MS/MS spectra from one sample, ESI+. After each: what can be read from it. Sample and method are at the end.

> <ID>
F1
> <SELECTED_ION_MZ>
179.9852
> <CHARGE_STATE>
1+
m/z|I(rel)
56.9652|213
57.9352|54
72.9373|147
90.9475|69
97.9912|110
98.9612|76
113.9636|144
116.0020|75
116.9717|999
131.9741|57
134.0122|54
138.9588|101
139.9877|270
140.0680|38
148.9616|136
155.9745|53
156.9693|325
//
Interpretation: Likely iron adduct ion: FeC5H6N3O+. Observed at 7.3 min.

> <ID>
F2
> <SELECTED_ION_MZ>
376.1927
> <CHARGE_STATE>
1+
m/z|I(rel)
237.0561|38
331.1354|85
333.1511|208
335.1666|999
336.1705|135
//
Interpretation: Candidate ion formulas, none certain: C21H30NO3S+ 0.11. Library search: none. Observed at 7.9 min.

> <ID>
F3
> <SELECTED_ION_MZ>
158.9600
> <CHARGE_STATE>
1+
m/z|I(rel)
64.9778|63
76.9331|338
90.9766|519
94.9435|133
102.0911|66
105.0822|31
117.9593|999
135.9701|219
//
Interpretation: Likely inorganic or metal-containing ion. Observed at 7.3 min.

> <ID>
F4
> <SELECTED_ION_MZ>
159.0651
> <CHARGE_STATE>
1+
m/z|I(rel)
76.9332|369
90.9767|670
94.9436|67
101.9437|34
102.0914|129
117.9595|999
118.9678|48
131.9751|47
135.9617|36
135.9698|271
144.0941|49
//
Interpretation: Likely inorganic or metal-containing ion. Observed at 7.5 min.

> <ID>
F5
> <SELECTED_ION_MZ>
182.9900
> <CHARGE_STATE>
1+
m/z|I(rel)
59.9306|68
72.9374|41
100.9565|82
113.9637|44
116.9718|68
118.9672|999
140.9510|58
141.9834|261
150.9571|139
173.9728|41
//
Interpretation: Likely inorganic or metal-containing ion. Observed at 7.5 min.

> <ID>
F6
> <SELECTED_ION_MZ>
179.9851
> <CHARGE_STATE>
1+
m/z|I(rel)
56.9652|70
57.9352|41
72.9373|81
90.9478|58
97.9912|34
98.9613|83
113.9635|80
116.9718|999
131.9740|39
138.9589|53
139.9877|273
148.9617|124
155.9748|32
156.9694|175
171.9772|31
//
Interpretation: Likely iron adduct ion: FeC5H6N3O+. Observed at 7.9 min.

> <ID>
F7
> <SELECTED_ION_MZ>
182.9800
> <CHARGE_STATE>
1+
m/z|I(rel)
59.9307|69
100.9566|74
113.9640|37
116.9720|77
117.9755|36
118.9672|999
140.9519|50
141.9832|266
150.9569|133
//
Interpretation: Likely inorganic or metal-containing ion. Observed at 7.9 min.

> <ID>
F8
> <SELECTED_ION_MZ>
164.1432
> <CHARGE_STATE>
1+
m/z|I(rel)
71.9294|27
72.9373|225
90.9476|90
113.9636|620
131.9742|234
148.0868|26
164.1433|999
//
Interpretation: Likely inorganic or metal-containing ion. Observed at 7.8 min.

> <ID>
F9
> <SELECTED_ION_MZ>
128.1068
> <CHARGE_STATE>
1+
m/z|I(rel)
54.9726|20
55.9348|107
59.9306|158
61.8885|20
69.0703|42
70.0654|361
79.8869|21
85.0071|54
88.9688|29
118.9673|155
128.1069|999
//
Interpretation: Composition C7H14NO+; not identified further. Observed at 7.6 min.

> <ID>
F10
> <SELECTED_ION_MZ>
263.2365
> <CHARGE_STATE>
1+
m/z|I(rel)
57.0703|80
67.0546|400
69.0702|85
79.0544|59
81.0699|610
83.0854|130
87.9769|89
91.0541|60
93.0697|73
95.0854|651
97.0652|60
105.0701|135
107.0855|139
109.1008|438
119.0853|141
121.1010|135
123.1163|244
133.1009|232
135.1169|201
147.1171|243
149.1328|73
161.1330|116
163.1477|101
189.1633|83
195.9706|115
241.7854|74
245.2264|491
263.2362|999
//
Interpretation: Composition C18H31O+; not identified further. Observed at 7.9 min.
Annotated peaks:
- 57.0703 C4H9+
- 67.0546 C5H7+
- 69.0702 C5H9+
- 79.0544 C6H7+
- 81.0699 C6H9+
- 83.0854 C6H11+
- 91.0541 C7H7+
- 93.0697 C7H9+
- 95.0854 C7H11+
- 97.0652 C6H9O+
- 105.0701 C8H9+
- 107.0855 C8H11+
- 109.1008 C8H13+
- 119.0853 C9H11+
- 121.1010 C9H13+
- 123.1163 C9H15+
- 133.1009 C10H13+
- 135.1169 C10H15+
- 147.1171 C11H15+
- 149.1328 C11H17+
- 161.1330 C12H17+
- 163.1477 C12H19+
- 189.1633 C14H21+ (loss of C4H10O)
- 245.2264 C18H29+ (loss of H2O)
- 263.2362 precursor

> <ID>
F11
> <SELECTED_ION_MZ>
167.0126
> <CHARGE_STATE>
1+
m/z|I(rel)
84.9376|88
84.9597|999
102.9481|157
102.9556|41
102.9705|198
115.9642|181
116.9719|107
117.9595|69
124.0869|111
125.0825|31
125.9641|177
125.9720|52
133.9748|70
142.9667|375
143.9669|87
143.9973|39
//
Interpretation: Likely inorganic or metal-containing ion. Observed at 7.7 min.

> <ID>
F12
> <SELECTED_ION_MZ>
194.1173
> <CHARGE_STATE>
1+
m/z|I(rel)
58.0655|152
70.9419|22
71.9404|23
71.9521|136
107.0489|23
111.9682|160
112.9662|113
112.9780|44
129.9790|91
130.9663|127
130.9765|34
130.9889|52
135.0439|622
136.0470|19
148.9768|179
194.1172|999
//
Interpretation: C11H16NO2+; most likely C11H16NO2 as [M]+. No structure assigned. Observed at 7.4 min.

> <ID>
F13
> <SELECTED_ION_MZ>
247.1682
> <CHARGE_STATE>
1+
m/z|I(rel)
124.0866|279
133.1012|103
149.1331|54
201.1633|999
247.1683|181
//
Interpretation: C16H23O2+; most likely C16H22O2 as [M+H]+. No structure assigned. Observed at 7.6 min.
Annotated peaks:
- 133.1012 C10H13+
- 149.1331 C11H17+ (loss of C5H6O2)
- 201.1633 C15H21+ (loss of CH2O2)
- 247.1683 precursor
Chance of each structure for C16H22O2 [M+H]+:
- 2-[4-[(1R,2R)-2-methylcyclohexyl]phenyl]propanoic acid, CC(C(=O)O)c1ccc(C2CCCCC2C)cc1 (0.22)
- CC1CC2CC1C1C2C2CC1C1(CCOC1=O)C2 (0.04)
- none of these (0.74)

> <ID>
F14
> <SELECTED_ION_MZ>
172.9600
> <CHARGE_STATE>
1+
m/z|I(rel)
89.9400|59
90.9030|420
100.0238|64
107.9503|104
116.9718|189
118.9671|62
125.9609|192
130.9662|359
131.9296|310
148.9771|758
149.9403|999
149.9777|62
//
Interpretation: Likely inorganic or metal-containing ion. Observed at 7.7 min.

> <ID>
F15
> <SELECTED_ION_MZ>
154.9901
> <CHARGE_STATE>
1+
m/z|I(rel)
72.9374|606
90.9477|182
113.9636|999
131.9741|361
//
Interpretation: Likely inorganic or metal-containing ion. Observed at 7.5 min.

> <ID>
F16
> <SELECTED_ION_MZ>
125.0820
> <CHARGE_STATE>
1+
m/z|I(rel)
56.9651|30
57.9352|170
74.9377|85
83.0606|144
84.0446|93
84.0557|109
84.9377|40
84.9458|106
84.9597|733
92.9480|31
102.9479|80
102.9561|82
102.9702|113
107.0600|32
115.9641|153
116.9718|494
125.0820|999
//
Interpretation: Low-mass fragments fit 84.0557 C3H6N3+, 84.0446 C4H6NO+, 83.0606 C4H7N2+. No confident formula. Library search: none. Observed at 7.8 min.

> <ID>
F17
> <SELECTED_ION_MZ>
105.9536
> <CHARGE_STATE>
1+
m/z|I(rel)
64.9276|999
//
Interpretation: Likely inorganic or metal-containing ion. This scan alone may not settle the call. Observed at 7.8 min.

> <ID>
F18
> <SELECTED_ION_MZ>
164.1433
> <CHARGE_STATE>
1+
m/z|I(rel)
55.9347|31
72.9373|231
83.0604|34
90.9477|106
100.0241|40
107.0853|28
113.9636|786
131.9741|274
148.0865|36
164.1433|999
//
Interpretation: Likely inorganic or metal-containing ion. Observed at 7.5 min.

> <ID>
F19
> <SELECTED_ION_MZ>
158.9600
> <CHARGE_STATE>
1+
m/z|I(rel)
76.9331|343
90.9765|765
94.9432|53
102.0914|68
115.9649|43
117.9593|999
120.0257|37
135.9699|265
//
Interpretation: Likely inorganic or metal-containing ion. Observed at 7.8 min.

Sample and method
Sample origin: Rattus norvegicus
Acquired on: Q Exactive
Study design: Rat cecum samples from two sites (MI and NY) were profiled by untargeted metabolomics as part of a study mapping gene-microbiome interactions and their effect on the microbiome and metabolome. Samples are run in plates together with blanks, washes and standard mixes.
Run details: extract: 50% MeOH; method: C18 reverse phase, positive mode, Q Exactive; setting: site MI; material: cecum
Title: CMI - SEED - Cecum Metabolomics
Accession: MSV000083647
